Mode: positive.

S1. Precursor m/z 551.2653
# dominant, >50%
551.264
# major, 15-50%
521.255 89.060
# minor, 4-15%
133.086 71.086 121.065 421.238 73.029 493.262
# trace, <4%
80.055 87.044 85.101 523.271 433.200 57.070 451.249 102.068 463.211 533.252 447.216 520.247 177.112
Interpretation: Precursor loses CO to 523.271, CH2O to 521.255. Low-mass fragments fit 133.086 C6H13O3+, 121.065 C8H9O+, 89.060 C4H9O2+, 87.044 C4H7O2+, 85.101 C6H13+, 73.029 C3H5O2+, 71.086 C5H11+, 57.070 C4H9+. Ranked ion formulas (unconfirmed): C32H39O8+ (82% of fragment height). It comes off at 6.7 min.

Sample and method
Source given for the study: environmental samples
MS platform: Q Exactive
Method: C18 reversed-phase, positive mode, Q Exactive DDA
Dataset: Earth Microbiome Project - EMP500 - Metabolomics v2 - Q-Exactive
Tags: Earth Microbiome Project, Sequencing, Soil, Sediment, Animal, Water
